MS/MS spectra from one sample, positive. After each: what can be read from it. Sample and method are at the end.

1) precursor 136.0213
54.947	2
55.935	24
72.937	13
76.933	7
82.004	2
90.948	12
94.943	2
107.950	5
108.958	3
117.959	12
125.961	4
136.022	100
Likely inorganic or metal-containing ion. Confidence 0.80. Elutes at 8 s.

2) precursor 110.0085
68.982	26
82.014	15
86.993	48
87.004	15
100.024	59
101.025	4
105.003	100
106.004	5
Reads as magnesium adduct ion (MgC3H4NO2+). Confidence 0.96. Elutes at 12 s.

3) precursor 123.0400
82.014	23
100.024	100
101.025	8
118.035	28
Reads as magnesium adduct ion (MgC4H7N2O+). Confidence 0.89. Elutes at 12 s.

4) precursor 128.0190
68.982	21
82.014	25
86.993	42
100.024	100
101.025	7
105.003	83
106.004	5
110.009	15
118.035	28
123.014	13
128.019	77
Reads as magnesium adduct ion (MgC3H6NO3+). Confidence 0.73. Elutes at 13 s.

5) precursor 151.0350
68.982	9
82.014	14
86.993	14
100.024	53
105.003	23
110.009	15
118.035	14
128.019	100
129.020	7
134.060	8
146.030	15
Reads as magnesium adduct ion (MgC5H7N2O2+). Confidence 0.79. Elutes at 13 s.

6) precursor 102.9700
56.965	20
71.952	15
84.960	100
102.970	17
Likely inorganic or metal-containing ion. Confidence 0.80. Elutes at 13 s.

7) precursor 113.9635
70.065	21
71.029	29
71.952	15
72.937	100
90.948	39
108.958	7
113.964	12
Reads as iron adduct ion (FeC2H4NO+). Confidence 0.97. Elutes at 13 s.

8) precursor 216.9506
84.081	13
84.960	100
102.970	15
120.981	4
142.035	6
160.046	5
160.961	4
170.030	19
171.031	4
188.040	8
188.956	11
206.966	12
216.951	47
Likely inorganic or metal-containing ion. This scan alone may not settle the call. Confidence 0.78. Elutes at 14 s.

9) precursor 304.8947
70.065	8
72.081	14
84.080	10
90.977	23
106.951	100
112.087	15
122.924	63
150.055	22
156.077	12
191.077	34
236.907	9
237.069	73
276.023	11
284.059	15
Fragments with one fitting formula: 84.080 C5H10N+, 72.081 C4H10N+, 70.065 C4H8N+. Elutes at 14 s.

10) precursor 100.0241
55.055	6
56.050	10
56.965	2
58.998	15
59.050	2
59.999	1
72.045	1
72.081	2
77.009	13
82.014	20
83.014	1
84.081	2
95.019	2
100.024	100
Reads as magnesium adduct ion (MgC2H6NO2+). Confidence 0.58. Elutes at 14 s.

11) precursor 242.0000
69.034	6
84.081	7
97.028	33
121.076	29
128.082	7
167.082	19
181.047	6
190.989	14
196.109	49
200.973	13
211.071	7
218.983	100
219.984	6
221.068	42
Likely inorganic or metal-containing ion. This scan alone may not settle the call. Confidence 0.75. Elutes at 14 s.

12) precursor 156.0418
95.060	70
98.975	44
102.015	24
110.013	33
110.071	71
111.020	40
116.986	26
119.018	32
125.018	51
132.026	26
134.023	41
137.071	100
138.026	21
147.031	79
Losses from the precursor: CH3NO to 111.020. Elutes at 15 s.

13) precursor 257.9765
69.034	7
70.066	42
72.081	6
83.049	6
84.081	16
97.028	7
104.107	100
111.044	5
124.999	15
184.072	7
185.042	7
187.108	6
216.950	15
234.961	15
Likely inorganic or metal-containing ion. This scan alone may not settle the call. Confidence 0.78. Elutes at 15 s.

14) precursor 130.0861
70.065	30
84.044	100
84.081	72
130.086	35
Tentatively Pipecolic acid, O=C(O)C1CCCCN1 (C6H11NO2, [M+H]+). Confidence 0.69. Elutes at 15 s.
Ranked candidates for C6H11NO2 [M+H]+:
  69% Pipecolic acid, O=C(O)C1CCCCN1
  31% other
Fragment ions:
  70.065: C4H8N+ (loss of C2H4O2)
  84.044: C4H6NO+ (loss of C2H6O)
  84.081: C5H10N+ (loss of CH2O2)
  130.086: C6H12NO2+ (precursor)

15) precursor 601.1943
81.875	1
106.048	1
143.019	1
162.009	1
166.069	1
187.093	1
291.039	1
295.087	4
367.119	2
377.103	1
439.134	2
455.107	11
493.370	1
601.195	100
The ion is C21H38NaO18+. Another ion of the same compound would help confirm this. Elutes at 16 s.

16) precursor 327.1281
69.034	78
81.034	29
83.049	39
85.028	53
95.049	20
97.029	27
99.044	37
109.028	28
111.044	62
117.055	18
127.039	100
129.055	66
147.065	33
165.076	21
The ion is C12H23O10+. Confidence 1.00. Elutes at 17 s.
Ranked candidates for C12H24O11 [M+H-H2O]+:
  28% maltitol, OCC(O)C(O)C(OC1OC(CO)C(O)C(O)C1O)C(O)CO
  3% alpha-Galf-(1->2)-Gal-OH, OCC(O)C(O)C(O)C(CO)OC1OC(C(O)CO)C(O)C1O
  69% other
Fragment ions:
  69.034: C4H5O+
  81.034: C5H5O+
  83.049: C5H7O+
  85.028: C4H5O2+
  95.049: C6H7O+
  97.029: C5H5O2+
  99.044: C5H7O2+
  109.028: C6H5O2+
  111.044: C6H7O2+
  117.055: C5H9O3+
  127.039: C6H7O3+
  129.055: C6H9O3+
  147.065: C6H11O4+
  165.076: C6H13O5+

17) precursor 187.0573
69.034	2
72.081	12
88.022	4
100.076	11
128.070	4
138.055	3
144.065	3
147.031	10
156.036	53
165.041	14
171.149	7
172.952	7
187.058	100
The ion is C6H12NaO5+. Another ion of the same compound would help confirm this. Elutes at 17 s.

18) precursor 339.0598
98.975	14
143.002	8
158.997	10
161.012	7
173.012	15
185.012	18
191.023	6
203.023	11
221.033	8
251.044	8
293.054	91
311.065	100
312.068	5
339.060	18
Likely metal adduct ion. Confidence 0.72. Elutes at 17 s.

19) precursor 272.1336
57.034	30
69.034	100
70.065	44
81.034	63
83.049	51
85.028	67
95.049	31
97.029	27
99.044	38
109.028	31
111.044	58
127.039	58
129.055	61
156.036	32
Best ion formula, uncertain: C9H22NO8+. Confidence 0.78. Elutes at 19 s.
Fragment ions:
  57.034: C3H5O+
  69.034: C4H5O+
  81.034: C5H5O+
  83.049: C5H7O+
  85.028: C4H5O2+
  95.049: C6H7O+
  97.029: C5H5O2+
  99.044: C5H7O2+
  109.028: C6H5O2+
  111.044: C6H7O2+
  127.039: C6H7O3+
  129.055: C6H9O3+

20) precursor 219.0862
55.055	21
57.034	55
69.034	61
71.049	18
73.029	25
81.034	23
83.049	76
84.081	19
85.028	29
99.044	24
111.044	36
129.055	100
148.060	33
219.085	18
Losses from the precursor: C6H10O4 to 73.029, C6H10O5 to 57.034. Fragments with one fitting formula: 129.055 C6H9O3+, 111.044 C6H7O2+, 99.044 C5H7O2+, 85.028 C4H5O2+, 84.081 C5H10N+, 83.049 C5H7O+, 81.034 C5H5O+, 73.029 C3H5O2+, 71.049 C4H7O+, 69.034 C4H5O+, 57.034 C3H5O+, 55.055 C4H7+. Elutes at 19 s.

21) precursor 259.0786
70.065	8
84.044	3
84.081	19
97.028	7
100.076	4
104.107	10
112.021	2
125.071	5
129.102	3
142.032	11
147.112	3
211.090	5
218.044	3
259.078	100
Fragments with one fitting formula: 125.071 C6H9N2O+, 100.076 C5H10NO+, 84.081 C5H10N+, 84.044 C4H6NO+, 70.065 C4H8N+. Elutes at 20 s.

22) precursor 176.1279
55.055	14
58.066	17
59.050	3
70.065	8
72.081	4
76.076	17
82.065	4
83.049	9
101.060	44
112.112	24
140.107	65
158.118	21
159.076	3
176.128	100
Tentatively 5-(2-hydroxypropylamino)pentanoic acid, CC(O)CNCCCCC(=O)O (C8H17NO3, [M+H]+). Confidence 0.65. Elutes at 20 s.
Ranked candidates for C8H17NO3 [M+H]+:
  65% 5-(2-hydroxypropylamino)pentanoic acid, CC(O)CNCCCCC(=O)O
  35% other
Fragment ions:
  55.055: C4H7+
  58.066: C3H8N+
  59.050: C3H7O+
  70.065: C4H8N+
  72.081: C4H10N+
  76.076: C3H10NO+
  82.065: C5H8N+ (loss of C3H10O3)
  83.049: C5H7O+ (loss of C3H11NO2)
  101.060: C5H9O2+ (loss of C3H9NO)
  112.112: C7H14N+ (loss of CH2O2 + H2O)
  140.107: C8H14NO+ (loss of 2 H2O)
  158.118: C8H16NO2+ (loss of H2O)
  176.128: C8H18NO3+ (precursor)

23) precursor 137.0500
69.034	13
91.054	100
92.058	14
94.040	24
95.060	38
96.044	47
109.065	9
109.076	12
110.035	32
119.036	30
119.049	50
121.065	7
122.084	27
No confident match or formula. Elutes at 20 s.

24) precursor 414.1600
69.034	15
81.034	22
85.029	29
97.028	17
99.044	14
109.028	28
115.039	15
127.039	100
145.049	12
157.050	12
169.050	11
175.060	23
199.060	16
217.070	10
Ion C15H28NO12+, likely [M+NH4]+ of C15H24O12; structure open. Confidence 0.81. Elutes at 21 s.
Fragment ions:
  69.034: C4H5O+
  81.034: C5H5O+
  85.029: C4H5O2+
  97.028: C5H5O2+
  99.044: C5H7O2+
  109.028: C6H5O2+
  115.039: C5H7O3+
  127.039: C6H7O3+
  145.049: C6H9O4+
  157.050: C7H9O4+
  169.050: C8H9O4+
  175.060: C7H11O5+
  199.060: C9H11O5+
  217.070: C9H13O6+

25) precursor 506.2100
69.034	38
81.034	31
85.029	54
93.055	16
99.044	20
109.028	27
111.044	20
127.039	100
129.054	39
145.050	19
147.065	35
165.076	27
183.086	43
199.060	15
Best ion formula, uncertain: C18H36NO15+. Confidence 0.78. Elutes at 21 s.
Fragment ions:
  69.034: C4H5O+
  81.034: C5H5O+
  85.029: C4H5O2+
  93.055: C3H9O3+
  99.044: C5H7O2+
  109.028: C6H5O2+
  111.044: C6H7O2+
  127.039: C6H7O3+
  129.054: C6H9O3+
  145.050: C6H9O4+
  147.065: C6H11O4+
  165.076: C6H13O5+
  183.086: C6H15O6+
  199.060: C9H11O5+

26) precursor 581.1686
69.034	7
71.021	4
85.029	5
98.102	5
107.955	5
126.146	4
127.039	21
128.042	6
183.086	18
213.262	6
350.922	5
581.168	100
Best ion formula, uncertain: C21H34NaO17+. Another ion of the same compound would help confirm this. Confidence 0.68. Elutes at 22 s.
Fragment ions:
  69.034: C4H5O+
  85.029: C4H5O2+
  127.039: C6H7O3+
  183.086: C6H15O6+
  581.168: C21H34NaO17+ (precursor)

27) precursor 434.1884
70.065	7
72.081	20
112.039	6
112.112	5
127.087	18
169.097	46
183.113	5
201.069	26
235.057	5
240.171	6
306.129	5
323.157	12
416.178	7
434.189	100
Ion C17H32N5O4S2+, likely [M+H]+ of C17H31N5O4S2; structure open. Likely class: Carboxylic acids and derivatives. Confidence 0.87. Elutes at 22 s.
Fragment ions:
  70.065: C4H8N+
  72.081: C4H10N+
  112.039: C5H6NO2+
  112.112: C7H14N+
  127.087: C6H11N2O+
  169.097: C8H13N2O2+
  183.113: C9H15N2O2+
  240.171: C12H22N3O2+
  323.157: C12H27N4O2S2+
  416.178: C17H30N5O3S2+ (loss of H2O)
  434.189: C17H32N5O4S2+ (precursor)

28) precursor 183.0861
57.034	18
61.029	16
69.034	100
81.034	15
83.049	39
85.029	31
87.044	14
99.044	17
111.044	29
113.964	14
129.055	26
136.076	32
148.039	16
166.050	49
Tentatively Mannitol, OCC(O)C(O)C(O)C(O)CO or a related isomer (C6H14O6, [M+H]+). Confidence 0.59. Elutes at 22 s.
Ranked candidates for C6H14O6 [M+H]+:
  59% Mannitol, OCC(O)C(O)C(O)C(O)CO
  8% 3-[(1S)-1,2-dihydroxyethoxy]butane-1,2,4-triol, OCC(O)OC(CO)C(O)CO
  4% 2-(hydroxymethyl)pentane-1,2,3,4,5-pentol, OCC(O)C(O)C(O)(CO)CO
  4% hexane-1,1,2,4,5,6-hexol, OCC(O)C(O)CC(O)C(O)O
  25% other
Fragment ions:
  57.034: C3H5O+
  61.029: C2H5O2+
  69.034: C4H5O+
  81.034: C5H5O+
  83.049: C5H7O+
  85.029: C4H5O2+ (loss of C2H10O4)
  87.044: C4H7O2+ (loss of C2H8O4)
  99.044: C5H7O2+ (loss of CH8O4)
  111.044: C6H7O2+ (loss of H8O4)
  129.055: C6H9O3+ (loss of 3 H2O)

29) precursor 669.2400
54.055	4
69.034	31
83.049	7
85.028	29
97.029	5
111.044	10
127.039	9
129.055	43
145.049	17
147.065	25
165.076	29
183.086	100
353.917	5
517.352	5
Tentative formulas, best first: C31H41O16+ 0.54. If right, neutral C31H40O16, [M+H]+. Assuming C31H41O16+: fragments: 183.086 C6H15O6+, 165.076 C6H13O5+, 147.065 C6H11O4+, 145.049 C6H9O4+, 129.055 C6H9O3+, 127.039 C6H7O3+, 111.044 C6H7O2+, 97.029 C5H5O2+, 85.028 C4H5O2+, 83.049 C5H7O+, 69.034 C4H5O+. Elutes at 25 s.

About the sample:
Source: Rattus norvegicus
Acquired on: Q Exactive
Preparation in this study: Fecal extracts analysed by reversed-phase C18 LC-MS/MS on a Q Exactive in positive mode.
Run details: material: feces; setting: chronic disruption of rhythms; treatment: prebiotic diet
Data set: ONR Primary - Rat - fecal
MassIVE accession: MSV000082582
